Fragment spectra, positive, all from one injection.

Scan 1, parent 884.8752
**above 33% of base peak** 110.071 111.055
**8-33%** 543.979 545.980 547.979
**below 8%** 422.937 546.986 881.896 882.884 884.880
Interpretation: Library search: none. Formula: undetermined. Low-mass fragments fit 111.055 C5H7N2O+, 110.071 C5H8N3+. Retention time: 7.8 min.

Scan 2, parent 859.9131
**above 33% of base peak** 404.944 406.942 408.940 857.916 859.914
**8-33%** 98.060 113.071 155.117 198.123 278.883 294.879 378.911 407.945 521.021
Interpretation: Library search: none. Formula: undetermined. Low-mass fragments fit 155.117 C8H15N2O+, 113.071 C5H9N2O+, 98.060 C5H8NO+. Retention time: 7.9 min.

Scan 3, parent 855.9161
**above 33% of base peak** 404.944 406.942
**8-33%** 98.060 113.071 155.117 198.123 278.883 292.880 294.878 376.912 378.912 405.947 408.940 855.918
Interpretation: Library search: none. Formula: undetermined. Low-mass fragments fit 155.117 C8H15N2O+, 113.071 C5H9N2O+, 98.060 C5H8NO+. Retention time: 7.9 min.

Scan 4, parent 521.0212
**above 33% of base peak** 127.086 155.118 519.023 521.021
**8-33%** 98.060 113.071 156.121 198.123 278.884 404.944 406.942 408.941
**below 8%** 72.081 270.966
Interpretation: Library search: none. Formula: undetermined. Low-mass fragments fit 155.118 C8H15N2O+, 127.086 C6H11N2O+, 113.071 C5H9N2O+, 98.060 C5H8NO+, 72.081 C4H10N+. Retention time: 8.0 min.

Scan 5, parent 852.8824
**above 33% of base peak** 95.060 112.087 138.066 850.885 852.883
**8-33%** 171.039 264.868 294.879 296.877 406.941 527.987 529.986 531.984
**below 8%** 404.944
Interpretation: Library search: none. Formula: undetermined. Low-mass fragments fit 138.066 C6H8N3O+, 112.087 C5H10N3+, 95.060 C5H7N2+. Retention time: 8.1 min.

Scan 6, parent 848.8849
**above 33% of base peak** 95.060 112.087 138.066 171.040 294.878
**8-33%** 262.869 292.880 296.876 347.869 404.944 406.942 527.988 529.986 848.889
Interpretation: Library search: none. Formula: undetermined. Low-mass fragments fit 171.040 C6H7N2O4+, 138.066 C6H8N3O+, 112.087 C5H10N3+, 95.060 C5H7N2+. Retention time: 8.1 min.

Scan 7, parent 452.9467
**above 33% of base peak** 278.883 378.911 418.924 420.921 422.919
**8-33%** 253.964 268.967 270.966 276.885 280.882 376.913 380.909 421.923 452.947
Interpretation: Reads as inorganic or metal-containing ion. Retention time: 8.1 min.

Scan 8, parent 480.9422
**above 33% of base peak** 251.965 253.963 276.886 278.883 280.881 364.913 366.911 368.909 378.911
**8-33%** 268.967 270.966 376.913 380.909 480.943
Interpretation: Reads as inorganic or metal-containing ion. Retention time: 8.1 min.

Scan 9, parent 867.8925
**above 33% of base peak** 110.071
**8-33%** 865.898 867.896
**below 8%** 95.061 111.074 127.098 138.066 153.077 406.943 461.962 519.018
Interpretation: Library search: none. Formula: undetermined. Low-mass fragments fit 153.077 C6H9N4O+, 110.071 C5H8N3+. Retention time: 8.2 min.

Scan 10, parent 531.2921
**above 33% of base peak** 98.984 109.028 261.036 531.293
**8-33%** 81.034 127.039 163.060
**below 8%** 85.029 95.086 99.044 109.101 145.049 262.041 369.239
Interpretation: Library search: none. Ranked ion formulas (unconfirmed): C23H48O11P+, score 0.64; C28H44NaO8+, score 0.35. Top candidate: [M+H]+ of C23H47O11P. Under C23H48O11P+: main product ions: 369.239 C17H38O6P+, 261.036 C6H14O9P+, 163.060 C6H11O5+, 145.049 C6H9O4+, 127.039 C6H7O3+, 109.101 C8H13+, 109.028 C6H5O2+, 99.044 C5H7O2+, 98.984 H4O4P+, 95.086 C7H11+, 85.029 C4H5O2+, 81.034 C5H5O+. Retention time: 8.2 min.

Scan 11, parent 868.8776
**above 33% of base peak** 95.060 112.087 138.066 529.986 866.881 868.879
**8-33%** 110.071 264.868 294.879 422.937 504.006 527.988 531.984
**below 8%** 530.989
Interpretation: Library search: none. Formula: undetermined. Low-mass fragments fit 138.066 C6H8N3O+, 112.087 C5H10N3+, 110.071 C5H8N3+, 95.060 C5H7N2+. Retention time: 8.3 min.

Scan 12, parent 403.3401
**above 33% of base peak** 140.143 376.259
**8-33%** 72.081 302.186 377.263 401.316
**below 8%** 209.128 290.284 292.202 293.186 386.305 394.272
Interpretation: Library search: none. Formula: undetermined. Low-mass fragments fit 140.143 C9H18N+, 72.081 C4H10N+. Retention time: 8.3 min.

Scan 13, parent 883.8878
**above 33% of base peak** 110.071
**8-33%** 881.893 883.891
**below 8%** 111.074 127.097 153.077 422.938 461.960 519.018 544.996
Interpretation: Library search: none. Formula: undetermined. Low-mass fragments fit 153.077 C6H9N4O+, 110.071 C5H8N3+. Retention time: 8.4 min.

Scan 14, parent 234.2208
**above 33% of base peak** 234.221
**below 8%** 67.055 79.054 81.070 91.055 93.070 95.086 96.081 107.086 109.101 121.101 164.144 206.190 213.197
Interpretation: Likely formula C16H27N ([M+H]+, ion C16H28N+). Retention time: 8.4 min.
Assigned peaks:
  m/z 234.221 precursor
  m/z 206.190 C14H24N+ (C2H4 lost)
  m/z 164.144 C11H18N+ (C5H10 lost)
  m/z 121.101 C9H13+ (C7H15N lost)
  m/z 109.101 C8H13+ (C8H15N lost)
  m/z 107.086 C8H11+ (C8H17N lost)
  m/z 96.081 C6H10N+ (C10H18 lost)
  m/z 95.086 C7H11+ (C9H17N lost)
  m/z 93.070 C7H9+ (C9H19N lost)
  m/z 91.055 C7H7+ (C9H21N lost)
  m/z 81.070 C6H9+ (C10H19N lost)
  m/z 79.054 C6H7+ (C10H21N lost)
  m/z 67.055 C5H7+ (C11H21N lost)

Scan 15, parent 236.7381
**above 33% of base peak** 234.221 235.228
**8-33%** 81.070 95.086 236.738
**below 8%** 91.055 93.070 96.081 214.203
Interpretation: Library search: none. Formula: undetermined. Retention time: 8.4 min.

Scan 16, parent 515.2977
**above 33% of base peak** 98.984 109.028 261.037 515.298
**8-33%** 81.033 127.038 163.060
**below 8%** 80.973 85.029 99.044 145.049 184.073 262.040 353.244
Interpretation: Best ion formula, uncertain: C23H48O10P+. Retention time: 8.6 min.
Assigned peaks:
  m/z 515.298 precursor
  m/z 353.244 C17H38O5P+ (C6H10O5 lost)
  m/z 261.037 C6H14O9P+
  m/z 163.060 C6H11O5+
  m/z 145.049 C6H9O4+
  m/z 127.038 C6H7O3+
  m/z 109.028 C6H5O2+
  m/z 99.044 C5H7O2+
  m/z 98.984 H4O4P+
  m/z 85.029 C4H5O2+
  m/z 81.033 C5H5O+
  m/z 80.973 H2O3P+

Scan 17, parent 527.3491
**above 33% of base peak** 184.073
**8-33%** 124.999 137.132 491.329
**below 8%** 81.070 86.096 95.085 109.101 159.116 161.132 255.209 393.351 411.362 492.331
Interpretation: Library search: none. Formula: undetermined. Mass differences fit 2 H2O to 491.329. Low-mass fragments fit 137.132 C10H17+, 109.101 C8H13+, 95.085 C7H11+. Retention time: 8.7 min.

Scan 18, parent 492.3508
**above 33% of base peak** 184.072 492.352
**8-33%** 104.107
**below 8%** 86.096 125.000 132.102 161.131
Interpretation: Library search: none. Formula: undetermined. Low-mass fragments fit 132.102 C6H14NO2+, 104.107 C5H14NO+, 86.096 C5H12N+. Retention time: 8.7 min.

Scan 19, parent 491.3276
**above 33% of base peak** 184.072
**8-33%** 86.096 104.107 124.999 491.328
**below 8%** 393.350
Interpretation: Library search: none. Formula: undetermined. Low-mass fragments fit 104.107 C5H14NO+, 86.096 C5H12N+. Retention time: 8.8 min.

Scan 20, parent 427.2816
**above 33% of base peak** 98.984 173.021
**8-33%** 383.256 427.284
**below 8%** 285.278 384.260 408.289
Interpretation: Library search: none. Ranked ion formulas (unconfirmed): C20H44O7P+, score 0.49; C25H40NaO4+, score 0.13. Retention time: 9.2 min.

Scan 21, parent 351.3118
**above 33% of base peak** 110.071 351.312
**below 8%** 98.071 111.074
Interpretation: Best ion formula, uncertain: C20H39N4O+. Retention time: 9.5 min.
Assigned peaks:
  m/z 351.312 precursor
  m/z 110.071 C5H8N3+
  m/z 98.071 C4H8N3+

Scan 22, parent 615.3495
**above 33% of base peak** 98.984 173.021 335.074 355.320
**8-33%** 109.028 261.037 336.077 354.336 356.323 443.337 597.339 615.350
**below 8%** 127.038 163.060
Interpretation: Likely formula C28H55O12P ([M+H]+, ion C28H56O12P+). Likely class: Glycerophospholipids. Retention time: 9.7 min.
Assigned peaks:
  m/z 615.350 precursor
  m/z 597.339 C28H54O11P+ (H2O lost)
  m/z 443.337 C25H47O6+ (C3H9O6P lost)
  m/z 355.320 C22H43O3+
  m/z 335.074 C9H20O11P+
  m/z 261.037 C6H14O9P+
  m/z 173.021 C3H10O6P+
  m/z 163.060 C6H11O5+
  m/z 127.038 C6H7O3+
  m/z 109.028 C6H5O2+
  m/z 98.984 H4O4P+

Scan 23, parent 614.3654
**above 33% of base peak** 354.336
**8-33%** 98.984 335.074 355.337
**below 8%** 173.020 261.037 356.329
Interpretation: Best ion formula, uncertain: C33H53NNaO8+. This ion alone may not settle the call. Retention time: 9.8 min.
Assigned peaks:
  m/z 354.336 C22H44NO2+
  m/z 335.074 C14H16NaO8+
  m/z 173.020 C8H6NaO3+

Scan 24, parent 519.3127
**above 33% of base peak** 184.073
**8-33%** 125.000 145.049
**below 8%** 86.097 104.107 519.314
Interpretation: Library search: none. Formula: undetermined. Low-mass fragments fit 104.107 C5H14NO+, 86.097 C5H12N+. Retention time: 10.1 min.

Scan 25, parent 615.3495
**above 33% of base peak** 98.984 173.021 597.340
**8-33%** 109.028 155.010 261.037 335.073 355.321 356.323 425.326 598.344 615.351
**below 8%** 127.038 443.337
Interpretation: Likely formula C28H55O12P ([M+H]+, ion C28H56O12P+). Retention time: 10.7 min.
Assigned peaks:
  m/z 615.351 precursor
  m/z 597.340 C28H54O11P+ (H2O lost)
  m/z 443.337 C25H47O6+ (C3H9O6P lost)
  m/z 425.326 C25H45O5+ (C3H11O7P lost)
  m/z 355.321 C22H43O3+
  m/z 335.073 C9H20O11P+
  m/z 261.037 C6H14O9P+
  m/z 173.021 C3H10O6P+
  m/z 155.010 C3H8O5P+
  m/z 127.038 C6H7O3+
  m/z 109.028 C6H5O2+
  m/z 98.984 H4O4P+

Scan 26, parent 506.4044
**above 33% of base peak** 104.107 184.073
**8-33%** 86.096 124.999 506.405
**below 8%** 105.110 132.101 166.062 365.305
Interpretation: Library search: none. Formula: undetermined. Low-mass fragments fit 104.107 C5H14NO+, 86.096 C5H12N+. Retention time: 10.8 min.

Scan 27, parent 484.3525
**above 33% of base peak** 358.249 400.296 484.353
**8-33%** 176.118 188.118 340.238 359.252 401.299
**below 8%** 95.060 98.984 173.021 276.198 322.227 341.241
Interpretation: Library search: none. Ranked ion formulas (unconfirmed): C29H46N3O3+, score 0.37. Low-mass fragments fit 95.060 C5H7N2+. Retention time: 11.2 min.

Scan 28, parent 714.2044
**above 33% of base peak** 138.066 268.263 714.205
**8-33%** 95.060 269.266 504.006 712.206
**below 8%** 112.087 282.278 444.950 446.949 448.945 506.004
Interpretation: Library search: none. Formula: undetermined. Low-mass fragments fit 138.066 C6H8N3O+, 112.087 C5H10N3+, 95.060 C5H7N2+. Retention time: 11.5 min.

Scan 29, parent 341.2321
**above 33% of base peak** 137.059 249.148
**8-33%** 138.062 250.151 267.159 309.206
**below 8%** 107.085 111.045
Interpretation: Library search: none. Ranked ion formulas (unconfirmed): C19H33O5+, score 0.41. Mass differences fit CH4O to 309.206. Low-mass fragments fit 107.085 C8H11+. Retention time: 11.7 min.

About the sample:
Organism or sample type: Pseudoceratina (sponge)
Preparation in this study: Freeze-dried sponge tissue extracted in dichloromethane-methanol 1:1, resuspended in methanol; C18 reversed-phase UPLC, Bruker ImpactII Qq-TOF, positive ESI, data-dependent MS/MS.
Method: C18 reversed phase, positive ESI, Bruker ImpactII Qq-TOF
Extract: dichloromethane-methanol (1:1)
Material: frozen sponge tissue
Dataset: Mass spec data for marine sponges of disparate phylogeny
